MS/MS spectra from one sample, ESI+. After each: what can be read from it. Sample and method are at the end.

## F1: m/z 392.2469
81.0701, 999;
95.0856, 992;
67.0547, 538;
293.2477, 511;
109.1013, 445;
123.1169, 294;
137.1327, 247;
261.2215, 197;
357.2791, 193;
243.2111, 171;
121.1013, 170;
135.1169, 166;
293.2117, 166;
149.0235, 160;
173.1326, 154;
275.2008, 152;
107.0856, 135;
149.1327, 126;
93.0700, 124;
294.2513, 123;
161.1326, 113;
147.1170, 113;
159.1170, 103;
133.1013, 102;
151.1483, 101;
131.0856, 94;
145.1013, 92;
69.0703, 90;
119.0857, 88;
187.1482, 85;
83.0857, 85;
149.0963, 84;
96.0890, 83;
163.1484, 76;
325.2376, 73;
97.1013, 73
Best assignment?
Ion C19H38NO5S+, likely [M+NH4]+ of C19H34O5S; structure open. (p = 0.76). RT 4.8 min.
Fragment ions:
  325.2376 = C19H33O4+ (loss of H5NOS)
  293.2477 = C19H33O2+ (loss of H5NO3S)
  293.2117 = C18H29O3+ (loss of CH9NO2S)
  275.2008 = C18H27O2+
  261.2215 = C18H29O+
  243.2111 = C18H27+
  187.1482 = C14H19+
  173.1326 = C13H17+
  163.1484 = C12H19+
  161.1326 = C12H17+
  159.1170 = C12H15+
  151.1483 = C11H19+
  149.1327 = C11H17+
  149.0963 = C10H13O+
  149.0235 = C8H5O3+
  147.1170 = C11H15+
  145.1013 = C11H13+
  137.1327 = C10H17+
  135.1169 = C10H15+
  133.1013 = C10H13+
  131.0856 = C10H11+
  123.1169 = C9H15+
  119.0857 = C9H11+
  109.1013 = C8H13+
  107.0856 = C8H11+
  97.1013 = C7H13+
  95.0856 = C7H11+
  93.0700 = C7H9+
  83.0857 = C6H11+
  81.0701 = C6H9+
  69.0703 = C5H9+
  67.0547 = C5H7+

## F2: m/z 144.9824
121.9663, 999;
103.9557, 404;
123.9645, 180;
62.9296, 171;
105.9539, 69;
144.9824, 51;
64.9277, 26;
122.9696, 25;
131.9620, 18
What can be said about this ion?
Likely inorganic or metal-containing ion. (p = 0.80). RT 4.6 min.

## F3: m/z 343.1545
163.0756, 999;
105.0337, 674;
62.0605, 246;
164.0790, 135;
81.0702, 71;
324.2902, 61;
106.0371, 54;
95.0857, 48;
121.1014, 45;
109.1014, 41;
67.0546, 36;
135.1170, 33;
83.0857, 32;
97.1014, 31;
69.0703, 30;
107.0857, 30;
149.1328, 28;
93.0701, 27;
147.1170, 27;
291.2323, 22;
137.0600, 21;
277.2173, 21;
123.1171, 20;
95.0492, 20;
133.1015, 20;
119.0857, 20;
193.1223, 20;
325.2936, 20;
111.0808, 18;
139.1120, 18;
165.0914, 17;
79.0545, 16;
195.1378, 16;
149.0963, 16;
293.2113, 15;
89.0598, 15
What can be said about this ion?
Tentatively Di(propylene glycol) dibenzoate, CC(COCC(C)OC(=O)c1ccccc1)OC(=O)c1ccccc1 (C20H22O5, [M+H]+). Likely class: Benzene and substituted derivatives. (p = 0.58). RT 4.6 min.
Fragment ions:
  163.0756 = C10H11O2+
  109.1014 = C8H13+
  105.0337 = C7H5O+
  95.0857 = C7H11+
  81.0702 = C6H9+
Structure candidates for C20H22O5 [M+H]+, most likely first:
  58% Di(propylene glycol) dibenzoate, CC(COCC(C)OC(=O)c1ccccc1)OC(=O)c1ccccc1
  11% 2-(2-benzoyloxypropoxy)propyl benzoate, CC(COC(=O)c1ccccc1)OCC(C)OC(=O)c1ccccc1
  10% 3-(3-benzoyloxypropoxy)propyl benzoate, O=C(OCCCOCCCOC(=O)c1ccccc1)c1ccccc1
  9% 2-(1-benzoyloxypropan-2-yloxy)propyl benzoate, CC(COC(=O)c1ccccc1)OC(C)COC(=O)c1ccccc1
  12% other

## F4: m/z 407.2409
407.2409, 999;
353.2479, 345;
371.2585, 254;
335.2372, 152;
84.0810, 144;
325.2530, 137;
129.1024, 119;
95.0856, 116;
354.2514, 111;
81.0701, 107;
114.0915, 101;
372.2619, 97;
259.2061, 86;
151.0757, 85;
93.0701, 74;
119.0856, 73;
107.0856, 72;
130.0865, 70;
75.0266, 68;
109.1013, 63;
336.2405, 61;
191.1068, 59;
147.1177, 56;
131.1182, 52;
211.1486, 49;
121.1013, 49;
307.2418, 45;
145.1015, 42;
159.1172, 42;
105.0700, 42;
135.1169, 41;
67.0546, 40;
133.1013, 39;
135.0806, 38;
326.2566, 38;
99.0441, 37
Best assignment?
By mass alone: 159.1172 C12H15+, 151.0757 C9H11O2+, 145.1015 C11H13+, 135.1169 C10H15+, 135.0806 C9H11O+, 133.1013 C10H13+, 131.1182 C6H15N2O+, 130.0865 C6H12NO2+, 129.1024 C6H13N2O+, 119.0856 C9H11+, 114.0915 C6H12NO+, 109.1013 C8H13+, 107.0856 C8H11+, 105.0700 C8H9+, 99.0441 C5H7O2+, 95.0856 C7H11+, 93.0701 C7H9+, 84.0810 C5H10N+, 81.0701 C6H9+, 67.0546 C5H7+. Possible markers: 84.0810 (lysine or pipecolate immonium). No formula scored well. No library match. RT 4.7 min.

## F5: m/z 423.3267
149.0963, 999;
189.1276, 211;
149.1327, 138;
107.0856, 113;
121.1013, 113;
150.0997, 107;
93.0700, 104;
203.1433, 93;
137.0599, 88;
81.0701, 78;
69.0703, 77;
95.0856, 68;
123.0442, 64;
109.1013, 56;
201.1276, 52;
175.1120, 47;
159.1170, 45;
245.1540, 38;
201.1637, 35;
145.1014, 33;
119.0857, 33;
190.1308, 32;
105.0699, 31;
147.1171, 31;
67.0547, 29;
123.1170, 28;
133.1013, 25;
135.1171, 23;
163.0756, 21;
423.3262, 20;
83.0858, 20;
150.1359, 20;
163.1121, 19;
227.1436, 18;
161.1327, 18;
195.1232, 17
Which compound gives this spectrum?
Composition C29H43O2+; not identified further. Likely class: Prenol lipids. A better scan would help confirm this. (p = 0.97). RT 4.8 min.
Fragment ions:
  423.3262 = C29H43O2+ (precursor)
  203.1433 = C14H19O+
  201.1276 = C14H17O+
  189.1276 = C13H17O+
  175.1120 = C12H15O+
  159.1170 = C12H15+
  149.1327 = C11H17+
  149.0963 = C10H13O+
  137.0599 = C8H9O2+
  123.0442 = C7H7O2+
  109.1013 = C8H13+
  107.0856 = C8H11+
  95.0856 = C7H11+
  93.0700 = C7H9+
  81.0701 = C6H9+
  69.0703 = C5H9+

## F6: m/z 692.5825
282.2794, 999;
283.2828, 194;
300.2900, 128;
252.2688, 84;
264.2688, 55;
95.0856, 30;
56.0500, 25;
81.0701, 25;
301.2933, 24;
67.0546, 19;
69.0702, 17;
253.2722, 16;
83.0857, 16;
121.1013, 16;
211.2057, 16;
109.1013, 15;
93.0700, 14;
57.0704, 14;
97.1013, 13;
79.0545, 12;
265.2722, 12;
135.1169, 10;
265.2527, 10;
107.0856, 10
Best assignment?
Ion formula probably C42H78NO6+. A better scan would help confirm this. (p = 0.77). RT 4.8 min.
Fragment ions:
  300.2900 = C18H38NO2+
  282.2794 = C18H36NO+
  264.2688 = C18H34N+
  252.2688 = C17H34N+

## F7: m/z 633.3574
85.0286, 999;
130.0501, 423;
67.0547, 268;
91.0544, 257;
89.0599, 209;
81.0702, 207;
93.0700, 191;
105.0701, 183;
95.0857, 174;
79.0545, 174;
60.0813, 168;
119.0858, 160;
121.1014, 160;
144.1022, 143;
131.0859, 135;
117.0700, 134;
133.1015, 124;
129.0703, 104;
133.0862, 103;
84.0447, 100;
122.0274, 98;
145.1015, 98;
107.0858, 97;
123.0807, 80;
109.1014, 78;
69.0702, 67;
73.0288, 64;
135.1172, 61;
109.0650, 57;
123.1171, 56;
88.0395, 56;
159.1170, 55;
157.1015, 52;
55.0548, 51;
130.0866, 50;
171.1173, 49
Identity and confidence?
By mass alone: 159.1170 C12H15+, 157.1015 C12H13+, 145.1015 C11H13+, 144.1022 C7H14NO2+, 135.1172 C10H15+, 133.1015 C10H13+, 133.0862 C6H13O3+, 131.0859 C10H11+, 130.0866 C6H12NO2+, 130.0501 C5H8NO3+, 129.0703 C10H9+, 123.1171 C9H15+, 123.0807 C8H11O+, 119.0858 C9H11+, 117.0700 C9H9+, 109.1014 C8H13+, 109.0650 C7H9O+, 107.0858 C8H11+, 105.0701 C8H9+, 95.0857 C7H11+, 93.0700 C7H9+, 91.0544 C7H7+, 89.0599 C4H9O2+, 88.0395 C3H6NO2+, 85.0286 C4H5O2+, 84.0447 C4H6NO+, 81.0702 C6H9+, 79.0545 C6H7+, 73.0288 C3H5O2+, 69.0702 C5H9+, 67.0547 C5H7+, 60.0813 C3H10N+, 55.0548 C4H7+. Possible markers: 91.0544 (benzyl or tropylium), 89.0599 (polyethylene glycol unit), 85.0286 (the acylcarnitine marker). Candidate ion formulas, none certain: C34H53N2O7S+, score 0.44. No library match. RT 4.6 min.

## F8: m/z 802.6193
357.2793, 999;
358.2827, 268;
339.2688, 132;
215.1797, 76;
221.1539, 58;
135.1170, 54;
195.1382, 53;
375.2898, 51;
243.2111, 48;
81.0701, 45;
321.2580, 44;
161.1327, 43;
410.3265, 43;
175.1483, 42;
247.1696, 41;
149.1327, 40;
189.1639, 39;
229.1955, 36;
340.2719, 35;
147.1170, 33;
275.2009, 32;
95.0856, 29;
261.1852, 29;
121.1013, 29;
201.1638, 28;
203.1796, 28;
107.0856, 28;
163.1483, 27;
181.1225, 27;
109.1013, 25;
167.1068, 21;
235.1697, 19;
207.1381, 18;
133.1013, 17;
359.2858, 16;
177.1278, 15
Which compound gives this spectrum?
Tentatively ChenoDeoxyCholic acid, CC(CCC(=O)O)C1CCC2C3C(O)CC4CC(O)CCC4(C)C3CCC12C or a related isomer (C24H40O4, [2M+NH4]+). Likely class: Steroids and steroid derivatives. This ion alone may not settle the call. (p = 0.65). RT 4.8 min.
Fragment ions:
  410.3265 = C24H44NO4+
  375.2898 = C24H39O3+
  357.2793 = C24H37O2+
  339.2688 = C24H35O+
  321.2580 = C24H33+
  247.1696 = C16H23O2+
  243.2111 = C18H27+
  221.1539 = C14H21O2+
  215.1797 = C16H23+
  195.1382 = C12H19O2+
  175.1483 = C13H19+
  161.1327 = C12H17+
  135.1170 = C10H15+
  81.0701 = C6H9+

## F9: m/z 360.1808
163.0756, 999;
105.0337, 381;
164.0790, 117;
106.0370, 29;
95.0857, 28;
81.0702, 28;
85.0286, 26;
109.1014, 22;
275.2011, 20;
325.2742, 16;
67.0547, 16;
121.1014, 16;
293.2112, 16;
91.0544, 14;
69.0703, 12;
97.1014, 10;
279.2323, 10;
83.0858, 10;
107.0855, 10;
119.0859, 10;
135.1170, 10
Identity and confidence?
Tentatively Di(propylene glycol) dibenzoate, CC(COCC(C)OC(=O)c1ccccc1)OC(=O)c1ccccc1 (C20H22O5, [M+NH4]+). Likely class: Benzene and substituted derivatives. (p = 0.62). RT 4.7 min.
Fragment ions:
  163.0756 = C10H11O2+
  105.0337 = C7H5O+
Structure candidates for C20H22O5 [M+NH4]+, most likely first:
  62% Di(propylene glycol) dibenzoate, CC(COCC(C)OC(=O)c1ccccc1)OC(=O)c1ccccc1
  14% 2-(2-benzoyloxypropoxy)propyl benzoate, CC(COC(=O)c1ccccc1)OCC(C)OC(=O)c1ccccc1
  6% 2-(1-benzoyloxypropan-2-yloxy)propyl benzoate, CC(COC(=O)c1ccccc1)OC(C)COC(=O)c1ccccc1
  4% 3-(3-benzoyloxypropoxy)propyl benzoate, O=C(OCCCOCCCOC(=O)c1ccccc1)c1ccccc1
  14% other

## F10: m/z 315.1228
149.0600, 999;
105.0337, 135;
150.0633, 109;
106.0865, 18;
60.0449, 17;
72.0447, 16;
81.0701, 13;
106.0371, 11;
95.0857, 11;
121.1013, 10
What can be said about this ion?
Likely Diethylene glycol dibenzoate, O=C(OCCOCCOC(=O)c1ccccc1)c1ccccc1 (C18H18O5, [M+H]+). (p = 0.84). RT 4.7 min.
Fragment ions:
  149.0600 = C9H9O2+ (*CCOC(=O)c1ccccc1)
  105.0337 = C7H5O+ benzoyl
Structure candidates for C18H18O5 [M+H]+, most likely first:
  84% Diethylene glycol dibenzoate, O=C(OCCOCCOC(=O)c1ccccc1)c1ccccc1
  16% other

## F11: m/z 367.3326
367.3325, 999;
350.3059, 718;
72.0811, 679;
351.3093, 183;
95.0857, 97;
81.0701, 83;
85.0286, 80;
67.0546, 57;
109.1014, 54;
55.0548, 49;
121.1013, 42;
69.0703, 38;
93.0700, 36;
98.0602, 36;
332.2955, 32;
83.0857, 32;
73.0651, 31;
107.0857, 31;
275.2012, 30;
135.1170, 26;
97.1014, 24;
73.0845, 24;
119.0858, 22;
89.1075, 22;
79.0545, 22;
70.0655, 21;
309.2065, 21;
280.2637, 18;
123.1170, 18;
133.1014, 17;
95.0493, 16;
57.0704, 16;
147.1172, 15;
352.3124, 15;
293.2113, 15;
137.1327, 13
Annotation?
Tentatively the lipid FA 18:2;O amide of putrescine (C22H42N2O2, [M+H]+). (p = 0.69). RT 4.6 min.
Fragment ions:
  367.3325 = C22H43N2O2+ (precursor)
  350.3059 = C22H40NO2+ (loss of NH3)
  332.2955 = C22H38NO+ (loss of H2O + NH3)
  109.1014 = C8H13+
  107.0857 = C8H11+
  98.0602 = C5H8NO+
  95.0857 = C7H11+
  93.0700 = C7H9+
  85.0286 = C4H5O2+
  83.0857 = C6H11+
  81.0701 = C6H9+
  73.0651 = C4H9O+
  72.0811 = C4H10N+
  69.0703 = C5H9+
  67.0546 = C5H7+
  55.0548 = C4H7+

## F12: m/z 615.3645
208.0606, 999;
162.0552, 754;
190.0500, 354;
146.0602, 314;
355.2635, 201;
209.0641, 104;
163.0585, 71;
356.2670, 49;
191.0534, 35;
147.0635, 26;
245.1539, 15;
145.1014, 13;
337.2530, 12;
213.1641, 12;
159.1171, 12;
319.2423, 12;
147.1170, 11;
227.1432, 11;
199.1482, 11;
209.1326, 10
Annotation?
Ion formula probably C34H51N2O8+. Likely class: Steroids and steroid derivatives. (p = 0.65). RT 4.6 min.
Fragment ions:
  355.2635 = C24H35O2+
  208.0606 = C10H10NO4+
  190.0500 = C10H8NO3+
  162.0552 = C9H8NO2+
  146.0602 = C9H8NO+

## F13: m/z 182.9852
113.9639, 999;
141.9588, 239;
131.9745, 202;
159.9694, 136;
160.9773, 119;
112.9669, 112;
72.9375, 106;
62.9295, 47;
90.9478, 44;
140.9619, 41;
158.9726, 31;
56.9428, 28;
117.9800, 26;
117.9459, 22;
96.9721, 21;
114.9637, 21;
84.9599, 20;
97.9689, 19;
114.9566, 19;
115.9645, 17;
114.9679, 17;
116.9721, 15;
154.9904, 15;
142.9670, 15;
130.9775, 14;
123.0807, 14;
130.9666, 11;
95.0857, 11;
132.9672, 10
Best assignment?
Likely inorganic or metal-containing ion. (p = 0.80). RT 4.7 min.

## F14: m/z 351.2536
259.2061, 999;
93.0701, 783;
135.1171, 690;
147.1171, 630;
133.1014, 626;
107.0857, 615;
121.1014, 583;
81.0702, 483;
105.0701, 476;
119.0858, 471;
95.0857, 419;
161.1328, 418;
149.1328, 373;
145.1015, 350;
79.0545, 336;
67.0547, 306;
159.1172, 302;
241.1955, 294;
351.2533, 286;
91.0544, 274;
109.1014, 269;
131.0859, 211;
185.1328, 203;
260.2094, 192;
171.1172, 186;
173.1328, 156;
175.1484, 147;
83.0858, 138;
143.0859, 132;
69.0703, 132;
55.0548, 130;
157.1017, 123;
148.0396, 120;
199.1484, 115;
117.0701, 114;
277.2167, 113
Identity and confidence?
Ion C21H35O4+, likely [M+H]+ of C21H34O4; structure open. (p = 0.93). RT 4.6 min.
Fragment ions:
  351.2533 = C21H35O4+ (precursor)
  277.2167 = C18H29O2+ (loss of C3H6O2)
  259.2061 = C18H27O+ (loss of C3H8O3)
  241.1955 = C18H25+
  185.1328 = C14H17+
  175.1484 = C13H19+
  173.1328 = C13H17+
  171.1172 = C13H15+
  161.1328 = C12H17+
  159.1172 = C12H15+
  157.1017 = C12H13+
  149.1328 = C11H17+
  147.1171 = C11H15+
  145.1015 = C11H13+
  143.0859 = C11H11+
  135.1171 = C10H15+
  133.1014 = C10H13+
  131.0859 = C10H11+
  119.0858 = C9H11+
  117.0701 = C9H9+
  109.1014 = C8H13+
  107.0857 = C8H11+
  105.0701 = C8H9+
  95.0857 = C7H11+
  93.0701 = C7H9+
  91.0544 = C7H7+
  83.0858 = C6H11+
  81.0702 = C6H9+
  79.0545 = C6H7+
  69.0703 = C5H9+
  67.0547 = C5H7+
  55.0548 = C4H7+

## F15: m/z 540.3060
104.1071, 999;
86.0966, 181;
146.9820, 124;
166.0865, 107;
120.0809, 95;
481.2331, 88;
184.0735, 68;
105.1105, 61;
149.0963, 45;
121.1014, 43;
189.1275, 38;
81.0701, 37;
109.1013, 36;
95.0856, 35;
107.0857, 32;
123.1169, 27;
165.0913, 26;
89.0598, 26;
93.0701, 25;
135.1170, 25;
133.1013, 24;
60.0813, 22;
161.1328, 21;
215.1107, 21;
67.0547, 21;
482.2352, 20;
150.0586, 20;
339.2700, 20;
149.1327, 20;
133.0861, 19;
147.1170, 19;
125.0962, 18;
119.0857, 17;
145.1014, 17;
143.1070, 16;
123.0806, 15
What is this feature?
Tentatively the lipid LPC 18:3 (C26H48NO7P, [M+Na]+). (p = 0.50). RT 4.7 min.
Fragment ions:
  481.2331 = C23H39NaO7P+ (loss of C3H9N)
  166.0865 = C9H12NO2+
  149.0963 = C10H13O+
  146.9820 = C2H5NaO4P+
  120.0809 = C8H10N+
  104.1071 = C5H14NO+
  86.0966 = C5H12N+

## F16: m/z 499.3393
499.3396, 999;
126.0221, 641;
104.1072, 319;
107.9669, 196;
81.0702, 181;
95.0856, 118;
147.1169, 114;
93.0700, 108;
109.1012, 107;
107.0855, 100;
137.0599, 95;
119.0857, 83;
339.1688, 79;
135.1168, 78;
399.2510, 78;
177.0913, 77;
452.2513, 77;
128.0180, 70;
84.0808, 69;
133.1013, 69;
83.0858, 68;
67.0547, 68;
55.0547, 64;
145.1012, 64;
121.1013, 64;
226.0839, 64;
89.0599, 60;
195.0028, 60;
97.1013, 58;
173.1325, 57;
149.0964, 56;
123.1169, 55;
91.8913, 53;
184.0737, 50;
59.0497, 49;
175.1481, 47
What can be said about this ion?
By mass alone: 173.1325 C13H17+, 149.0964 C10H13O+, 147.1169 C11H15+, 145.1012 C11H13+, 137.0599 C8H9O2+, 135.1168 C10H15+, 133.1013 C10H13+, 123.1169 C9H15+, 119.0857 C9H11+, 109.1012 C8H13+, 107.0855 C8H11+, 104.1072 C5H14NO+, 97.1013 C7H13+, 95.0856 C7H11+, 93.0700 C7H9+, 89.0599 C4H9O2+, 84.0808 C5H10N+, 83.0858 C6H11+, 81.0702 C6H9+, 67.0547 C5H7+, 59.0497 C3H7O+, 55.0547 C4H7+. Possible markers: 104.1072 (choline). No formula scored well. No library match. RT 4.7 min.

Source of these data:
Species: Mus musculus
Mass spectrometer: Q Exactive
This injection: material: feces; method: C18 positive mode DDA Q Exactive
Title: Maternal Infant Mouse Antibiotics
